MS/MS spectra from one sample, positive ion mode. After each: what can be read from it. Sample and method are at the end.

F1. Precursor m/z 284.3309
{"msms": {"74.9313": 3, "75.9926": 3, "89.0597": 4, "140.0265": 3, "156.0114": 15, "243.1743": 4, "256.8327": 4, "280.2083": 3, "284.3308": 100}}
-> Ion formula probably C19H42N+. RT = 5.1 min

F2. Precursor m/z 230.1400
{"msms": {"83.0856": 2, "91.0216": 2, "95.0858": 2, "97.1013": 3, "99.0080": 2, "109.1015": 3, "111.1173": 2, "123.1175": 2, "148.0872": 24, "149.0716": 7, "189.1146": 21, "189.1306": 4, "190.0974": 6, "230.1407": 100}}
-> The ion is C12H16N5+. A better scan would help confirm this. RT = 5.3 min

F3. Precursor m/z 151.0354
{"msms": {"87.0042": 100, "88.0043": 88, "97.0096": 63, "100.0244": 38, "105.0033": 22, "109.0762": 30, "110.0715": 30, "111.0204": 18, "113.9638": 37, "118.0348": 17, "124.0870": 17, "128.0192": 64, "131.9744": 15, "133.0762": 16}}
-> Likely magnesium adduct ion: MgC5H7N2O2+. A better scan would help confirm this. Confidence 0.77. RT = 5.3 min

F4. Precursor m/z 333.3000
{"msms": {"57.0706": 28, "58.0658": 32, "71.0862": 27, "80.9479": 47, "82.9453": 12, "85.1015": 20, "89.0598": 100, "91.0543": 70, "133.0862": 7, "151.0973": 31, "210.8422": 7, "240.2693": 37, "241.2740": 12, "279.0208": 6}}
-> Tentatively 2-[2-(2-tridecoxyethoxy)ethoxy]ethanol, CCCCCCCCCCCCCOCCOCCOCCO or a related isomer (C19H40O4, [M+H]+). Class: Organooxygen compounds. Confidence 0.54. RT = 5.2 min.
Chance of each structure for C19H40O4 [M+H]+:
  2-[2-(2-tridecoxyethoxy)ethoxy]ethanol, CCCCCCCCCCCCCOCCOCCOCCO 0.54
  2-[2-[2-(11-methyldodecoxy)ethoxy]ethoxy]ethanol, CC(C)CCCCCCCCCCOCCOCCOCCO 0.06
  other 0.40
Peaks:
  m/z 57.0706 C4H9+
  m/z 71.0862 C5H11+
  m/z 85.1015 C6H13+
  m/z 91.0543 C7H7+
  m/z 151.0973 C6H15O4+

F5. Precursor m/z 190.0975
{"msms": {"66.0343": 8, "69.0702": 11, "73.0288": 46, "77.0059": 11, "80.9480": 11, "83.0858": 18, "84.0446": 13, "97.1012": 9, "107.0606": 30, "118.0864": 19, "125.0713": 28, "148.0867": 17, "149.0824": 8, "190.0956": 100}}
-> Losses from the precursor: C2H2O to 148.0867. Fragments with one fitting formula: 149.0824 C7H9N4+, 148.0867 C8H10N3+, 107.0606 C6H7N2+, 97.1012 C7H13+, 84.0446 C4H6NO+, 83.0858 C6H11+, 69.0702 C5H9+, 66.0343 C4H4N+. Commonly read as 84.0446 (glutamate or glutamine fragment), though other structures fit. RT = 5.2 min

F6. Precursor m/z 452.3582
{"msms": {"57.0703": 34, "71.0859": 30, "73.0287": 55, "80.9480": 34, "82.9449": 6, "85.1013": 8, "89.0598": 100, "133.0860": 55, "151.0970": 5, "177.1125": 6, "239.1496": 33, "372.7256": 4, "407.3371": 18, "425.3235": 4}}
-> Likely formula C23H46O7 ([M+NH4]+, ion C23H50NO7+). Confidence 0.87. RT = 5.3 min.
Chance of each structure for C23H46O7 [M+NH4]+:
  CCCCCCCCCCCCOCCOCCOCCOCCOCCOC=O (in silico) 0.09
  C=CCCCCCCCCCOCCOCCOCCOCCOCCOCCO 0.07
  other 0.84
Peaks:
  m/z 57.0703 C4H9+
  m/z 71.0859 C5H11+
  m/z 73.0287 C3H5O2+
  m/z 85.1013 C6H13+
  m/z 89.0598 C4H9O2+
  m/z 133.0860 C6H13O3+
  m/z 151.0970 C6H15O4+
  m/z 177.1125 C8H17O4+
  m/z 239.1496 C10H23O6+
  m/z 407.3371 C22H47O6+ (loss of CH3NO)

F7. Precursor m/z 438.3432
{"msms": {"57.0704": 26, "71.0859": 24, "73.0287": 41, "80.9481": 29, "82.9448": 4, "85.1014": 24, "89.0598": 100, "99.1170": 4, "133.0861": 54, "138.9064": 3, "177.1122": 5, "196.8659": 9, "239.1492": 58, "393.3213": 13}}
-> Likely formula C22H44O7 ([M+NH4]+, ion C22H48NO7+). Class: Carboxylic acids and derivatives. Confidence 0.85. RT = 5.1 min.
Peaks:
  m/z 57.0704 C4H9+
  m/z 71.0859 C5H11+
  m/z 73.0287 C3H5O2+
  m/z 85.1014 C6H13+
  m/z 89.0598 C4H9O2+
  m/z 99.1170 C7H15+
  m/z 133.0861 C6H13O3+
  m/z 177.1122 C8H17O4+
  m/z 239.1492 C10H23O6+
  m/z 393.3213 C21H45O6+ (loss of CH3NO)

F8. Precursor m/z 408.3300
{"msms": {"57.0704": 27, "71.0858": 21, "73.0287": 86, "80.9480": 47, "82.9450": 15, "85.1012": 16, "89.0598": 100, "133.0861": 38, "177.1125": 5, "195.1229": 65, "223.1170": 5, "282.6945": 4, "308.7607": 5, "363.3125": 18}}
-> Tentatively 2-[2-[2-(2-dodecoxyethoxy)ethoxy]ethoxy]ethyl formate, CCCCCCCCCCCCOCCOCCOCCOCCOC=O or a related isomer (C21H42O6, [M+NH4]+). Class: Carboxylic acids and derivatives. Confidence 0.69. RT = 5.3 min.
Chance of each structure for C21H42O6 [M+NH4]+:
  2-[2-[2-(2-dodecoxyethoxy)ethoxy]ethoxy]ethyl formate, CCCCCCCCCCCCOCCOCCOCCOCCOC=O 0.69
  other 0.31
Peaks:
  m/z 57.0704 C4H9+
  m/z 71.0858 C5H11+
  m/z 73.0287 C3H5O2+
  m/z 85.1012 C6H13+
  m/z 195.1229 C8H19O5+
  m/z 223.1170 C9H19O6+

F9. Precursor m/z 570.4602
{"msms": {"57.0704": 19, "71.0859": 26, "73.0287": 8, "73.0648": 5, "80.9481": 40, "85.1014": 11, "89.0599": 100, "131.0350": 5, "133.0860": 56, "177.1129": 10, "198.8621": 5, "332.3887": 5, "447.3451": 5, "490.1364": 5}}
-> Tentatively CCCCCCCCCCCCCOCCOCCOCCOCCOCCOCCOCCOCCO or a related isomer (C29H60O9, [M+NH4]+). Class: Organooxygen compounds. Confidence 0.53. RT = 5.2 min.
Chance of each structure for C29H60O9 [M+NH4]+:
  CCCCCCCCCCCCCOCCOCCOCCOCCOCCOCCOCCOCCO 0.53
  CC(C)CCCCCCCCCCOCCOCCOCCOCCOCCOCCOCCOCCO 0.05
  CCCCCCCCCCCC(C)OCCOCCOCCOCCOCCOCCOCCOCCO 0.04
  other 0.38
Peaks:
  m/z 57.0704 C4H9+
  m/z 71.0859 C5H11+
  m/z 73.0287 C3H5O2+
  m/z 73.0648 C4H9O+
  m/z 85.1014 C6H13+
  m/z 89.0599 C4H9O2+
  m/z 133.0860 C6H13O3+
  m/z 177.1129 C8H17O4+

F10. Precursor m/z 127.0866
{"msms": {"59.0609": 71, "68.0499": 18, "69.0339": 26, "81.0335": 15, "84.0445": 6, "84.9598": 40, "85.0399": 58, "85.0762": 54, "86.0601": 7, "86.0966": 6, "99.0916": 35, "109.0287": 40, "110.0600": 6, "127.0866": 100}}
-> Likely formula C6H10N2O ([M+H]+, ion C6H11N2O+). Confidence 0.80. RT = 5.3 min.
Chance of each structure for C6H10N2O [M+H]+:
  2,4-dimethyl-4,5-dihydro-1H-pyrimidin-6-one, CC1=NC(C)CC(=O)N1 0.41
  2,5-dimethyl-4,5-dihydro-1H-pyrimidin-6-one, CC1=NCC(C)C(=O)N1 0.12
  2-methyl-1,4,5,6-tetrahydro-1,3-diazepin-7-one, CC1=NCCCC(=O)N1 0.04
  other 0.43
Peaks:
  m/z 59.0609 C2H7N2+ (loss of C4H4O)
  m/z 68.0499 C4H6N+ (loss of C2H5NO)
  m/z 69.0339 C4H5O+ (loss of C2H6N2)
  m/z 81.0335 C5H5O+ (loss of CH6N2)
  m/z 84.0445 C4H6NO+ (loss of C2H5N)
  m/z 85.0399 C3H5N2O+ (loss of C3H6)
  m/z 85.0762 C4H9N2+ (loss of C2H2O)
  m/z 86.0601 C4H8NO+ (loss of C2H3N)
  m/z 99.0916 C5H11N2+ (loss of CO)
  m/z 110.0600 C6H8NO+ (loss of NH3)
  m/z 127.0866 C6H11N2O+ (precursor)

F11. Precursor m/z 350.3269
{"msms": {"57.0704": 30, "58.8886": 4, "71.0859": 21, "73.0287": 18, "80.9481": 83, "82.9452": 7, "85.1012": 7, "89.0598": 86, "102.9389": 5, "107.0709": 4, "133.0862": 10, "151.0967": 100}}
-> Likely formula C19H40O4 ([M+NH4]+, ion C19H44NO4+). Class: Organooxygen compounds. Confidence 0.89. RT = 5.2 min.
Chance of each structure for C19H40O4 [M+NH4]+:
  2-[2-(2-tridecoxyethoxy)ethoxy]ethanol, CCCCCCCCCCCCCOCCOCCOCCO 0.50
  2-[2-(2-tridecan-2-yloxyethoxy)ethoxy]ethanol, CCCCCCCCCCCC(C)OCCOCCOCCO 0.07
  2-[2-[2-(11-methyldodecoxy)ethoxy]ethoxy]ethanol, CC(C)CCCCCCCCCCOCCOCCOCCO 0.03
  other 0.40
Peaks:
  m/z 57.0704 C4H9+
  m/z 71.0859 C5H11+
  m/z 73.0287 C3H5O2+
  m/z 85.1012 C6H13+
  m/z 107.0709 C4H11O3+
  m/z 151.0967 C6H15O4+

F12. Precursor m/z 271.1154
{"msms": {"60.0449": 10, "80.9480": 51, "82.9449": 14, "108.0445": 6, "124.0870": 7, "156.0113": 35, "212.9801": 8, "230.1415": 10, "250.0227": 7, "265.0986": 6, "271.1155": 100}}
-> Fragments with one fitting formula: 124.0870 C6H10N3+, 108.0445 C6H6NO+, 60.0449 C2H6NO+. RT = 5.3 min

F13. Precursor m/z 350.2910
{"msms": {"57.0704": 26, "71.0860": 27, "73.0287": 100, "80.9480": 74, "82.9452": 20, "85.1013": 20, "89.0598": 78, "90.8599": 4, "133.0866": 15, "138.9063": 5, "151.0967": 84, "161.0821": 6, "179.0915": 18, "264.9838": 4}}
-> Likely formula C18H36O5 ([M+NH4]+, ion C18H40NO5+). Class: Carboxylic acids and derivatives. Confidence 0.85. RT = 5.2 min.
Chance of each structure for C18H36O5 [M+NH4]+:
  CCCCCCCCCCCOCCOCCOCCOC=O (in silico) 0.19
  other 0.81
Peaks:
  m/z 57.0704 C4H9+
  m/z 71.0860 C5H11+
  m/z 73.0287 C3H5O2+
  m/z 85.1013 C6H13+
  m/z 151.0967 C6H15O4+
  m/z 179.0915 C7H15O5+

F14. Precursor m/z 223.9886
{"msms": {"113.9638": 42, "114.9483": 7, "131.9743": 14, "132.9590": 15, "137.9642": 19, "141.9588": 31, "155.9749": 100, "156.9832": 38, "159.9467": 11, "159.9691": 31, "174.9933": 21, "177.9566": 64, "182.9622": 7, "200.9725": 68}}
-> Reads as inorganic or metal-containing ion. Confidence 0.80. RT = 5.3 min

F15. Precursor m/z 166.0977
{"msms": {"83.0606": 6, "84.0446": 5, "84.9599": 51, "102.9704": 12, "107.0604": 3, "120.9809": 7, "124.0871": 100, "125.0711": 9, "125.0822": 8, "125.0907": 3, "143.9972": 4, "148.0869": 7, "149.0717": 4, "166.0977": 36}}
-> Ion formula probably C8H12N3O+. Confidence 0.68. RT = 5.1 min.
Chance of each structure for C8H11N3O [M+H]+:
  N-(4,6-dimethylpyrimidin-2-yl)acetamide, CC(=O)Nc1nc(C)cc(C)n1 0.04
  1-(4,6-dimethyl-1,3,5-triazin-2-yl)propan-2-one, CC(=O)Cc1nc(C)nc(C)n1 0.03
  N-(2,6-dimethylpyrimidin-4-yl)acetamide, CC(=O)Nc1cc(C)nc(C)n1 (in silico) 0.03
  other 0.90
Peaks:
  m/z 83.0606 C4H7N2+ (loss of C4H5NO)
  m/z 84.0446 C4H6NO+ (loss of C4H6N2)
  m/z 124.0871 C6H10N3+ (loss of C2H2O)
  m/z 125.0711 C6H9N2O+ (loss of C2H3N)
  m/z 148.0869 C8H10N3+ (loss of H2O)
  m/z 149.0717 C8H9N2O+ (loss of NH3)
  m/z 166.0977 C8H12N3O+ (precursor)

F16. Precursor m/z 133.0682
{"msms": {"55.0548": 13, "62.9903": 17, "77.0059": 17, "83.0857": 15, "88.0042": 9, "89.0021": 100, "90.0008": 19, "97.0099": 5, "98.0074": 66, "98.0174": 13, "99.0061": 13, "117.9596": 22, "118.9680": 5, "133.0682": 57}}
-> Likely formula C6H12OS ([M+H]+, ion C6H13OS+). Some main peaks are unassigned, so the spectrum may be mixed. RT = 5.2 min

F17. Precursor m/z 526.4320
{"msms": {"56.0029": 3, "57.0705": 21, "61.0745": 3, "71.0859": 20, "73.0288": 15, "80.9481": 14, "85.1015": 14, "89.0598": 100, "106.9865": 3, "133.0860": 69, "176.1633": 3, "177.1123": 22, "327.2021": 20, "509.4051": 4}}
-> [M+NH4]+ of C27H56O8; probably CCCCCCCCCCCCCOCCOCCOCCOCCOCCOCCOCCO or a near isomer. Confidence 0.70. RT = 5.1 min.
Chance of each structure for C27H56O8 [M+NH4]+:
  CCCCCCCCCCCCCOCCOCCOCCOCCOCCOCCOCCO 0.70
  CC(C)CCCCCCCCCCOCCOCCOCCOCCOCCOCCOCCO 0.04
  other 0.26
Peaks:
  m/z 57.0705 C4H9+
  m/z 71.0859 C5H11+
  m/z 73.0288 C3H5O2+
  m/z 85.1015 C6H13+
  m/z 327.2021 C14H31O8+
  m/z 509.4051 C27H57O8+ (loss of NH3)

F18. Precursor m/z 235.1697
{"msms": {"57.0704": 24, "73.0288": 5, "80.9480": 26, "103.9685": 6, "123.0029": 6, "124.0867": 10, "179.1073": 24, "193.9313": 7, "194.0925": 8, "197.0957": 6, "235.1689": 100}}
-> The ion is C15H23O2+. A better scan would help confirm this. RT = 5.2 min

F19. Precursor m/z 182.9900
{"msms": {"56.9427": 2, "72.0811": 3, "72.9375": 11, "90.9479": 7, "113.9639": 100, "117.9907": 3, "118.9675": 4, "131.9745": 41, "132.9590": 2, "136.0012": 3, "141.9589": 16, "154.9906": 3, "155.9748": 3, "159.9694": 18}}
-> Reads as inorganic or metal-containing ion. Confidence 0.80. RT = 5.1 min

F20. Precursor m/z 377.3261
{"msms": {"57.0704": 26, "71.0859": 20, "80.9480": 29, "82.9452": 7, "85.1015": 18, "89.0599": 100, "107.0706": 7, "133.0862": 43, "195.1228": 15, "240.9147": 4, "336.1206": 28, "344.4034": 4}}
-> Tentatively 2-[2-[2-(2-tridecoxyethoxy)ethoxy]ethoxy]ethanol, CCCCCCCCCCCCCOCCOCCOCCOCCO or a related isomer (C21H44O5, [M+H]+). Class: Organooxygen compounds. Confidence 0.56. RT = 5.2 min.
Chance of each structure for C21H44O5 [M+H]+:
  2-[2-[2-(2-tridecoxyethoxy)ethoxy]ethoxy]ethanol, CCCCCCCCCCCCCOCCOCCOCCOCCO 0.56
  other 0.44
Peaks:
  m/z 57.0704 C4H9+
  m/z 71.0859 C5H11+
  m/z 85.1015 C6H13+
  m/z 107.0706 C4H11O3+
  m/z 195.1228 C8H19O5+

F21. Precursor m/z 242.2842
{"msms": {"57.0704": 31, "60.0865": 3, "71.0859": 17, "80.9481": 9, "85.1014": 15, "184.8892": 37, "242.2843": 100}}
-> The ion is C16H36N+. Class: Organonitrogen compounds. Confidence 1.00. RT = 5.3 min.
Peaks:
  m/z 57.0704 C4H9+
  m/z 71.0859 C5H11+
  m/z 85.1014 C6H13+
  m/z 242.2843 C16H36N+ (precursor)

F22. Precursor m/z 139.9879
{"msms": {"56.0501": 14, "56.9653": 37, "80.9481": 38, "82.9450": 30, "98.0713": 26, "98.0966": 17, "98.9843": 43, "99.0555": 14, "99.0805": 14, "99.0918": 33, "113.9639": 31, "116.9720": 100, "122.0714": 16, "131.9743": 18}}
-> Reads as inorganic or metal-containing ion. A better scan would help confirm this. Confidence 0.78. RT = 5.3 min

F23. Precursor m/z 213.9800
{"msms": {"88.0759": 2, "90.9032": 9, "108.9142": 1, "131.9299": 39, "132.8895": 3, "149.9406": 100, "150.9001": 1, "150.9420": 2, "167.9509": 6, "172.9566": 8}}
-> Reads as inorganic or metal-containing ion. Confidence 0.80. RT = 5.1 min

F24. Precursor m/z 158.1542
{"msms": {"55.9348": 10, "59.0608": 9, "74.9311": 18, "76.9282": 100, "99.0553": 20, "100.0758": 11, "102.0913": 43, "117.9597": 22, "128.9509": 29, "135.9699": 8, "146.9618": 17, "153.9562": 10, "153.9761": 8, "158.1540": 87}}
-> Ion formula probably C9H20NO+. RT = 5.2 min

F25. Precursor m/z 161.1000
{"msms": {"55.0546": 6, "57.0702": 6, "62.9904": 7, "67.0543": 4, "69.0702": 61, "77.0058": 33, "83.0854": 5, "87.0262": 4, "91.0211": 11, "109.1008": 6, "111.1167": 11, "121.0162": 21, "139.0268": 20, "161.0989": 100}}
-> Fragments with one fitting formula: 111.1167 C8H15+, 83.0854 C6H11+, 69.0702 C5H9+, 57.0702 C4H9+, 55.0546 C4H7+. RT = 5.3 min

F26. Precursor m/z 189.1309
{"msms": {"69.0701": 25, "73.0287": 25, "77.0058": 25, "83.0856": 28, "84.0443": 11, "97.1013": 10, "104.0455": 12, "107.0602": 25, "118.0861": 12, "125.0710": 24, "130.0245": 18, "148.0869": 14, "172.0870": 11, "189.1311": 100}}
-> The ion is C10H21OS+. A better scan would help confirm this. RT = 5.3 min

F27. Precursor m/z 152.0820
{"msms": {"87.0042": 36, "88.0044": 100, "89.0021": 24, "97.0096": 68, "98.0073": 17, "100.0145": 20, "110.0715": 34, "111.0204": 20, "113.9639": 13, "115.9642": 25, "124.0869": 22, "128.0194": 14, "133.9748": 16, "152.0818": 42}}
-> Ion formula probably C7H10N3O+. The call may need more than this one scan. RT = 5.3 min

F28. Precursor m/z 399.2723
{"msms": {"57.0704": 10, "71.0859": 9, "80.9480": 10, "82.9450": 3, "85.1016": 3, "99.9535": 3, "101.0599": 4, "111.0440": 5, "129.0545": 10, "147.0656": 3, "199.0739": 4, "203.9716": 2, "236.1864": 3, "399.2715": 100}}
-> Fragments with one fitting formula: 129.0545 C6H9O3+, 111.0440 C6H7O2+, 101.0599 C5H9O2+, 85.1016 C6H13+, 71.0859 C5H11+, 57.0704 C4H9+. RT = 5.1 min

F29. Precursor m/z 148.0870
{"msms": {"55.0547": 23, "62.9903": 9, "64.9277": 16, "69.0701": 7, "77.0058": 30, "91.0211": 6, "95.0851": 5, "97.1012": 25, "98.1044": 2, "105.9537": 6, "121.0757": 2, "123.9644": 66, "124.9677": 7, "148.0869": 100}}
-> Likely formula C7H14OS ([M+H]+, ion C7H15OS+). The selected precursor is its M+1 isotope peak. Confidence 0.78. RT = 5.3 min

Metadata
Mass spectrometer: Q Exactive
Preparation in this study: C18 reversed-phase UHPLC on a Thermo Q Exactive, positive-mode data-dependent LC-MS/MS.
Run details: method: C18 reversed-phase UHPLC, Q Exactive, positive mode; material: standard mix; run type: standard
Project: EMP 500 Metabolomics
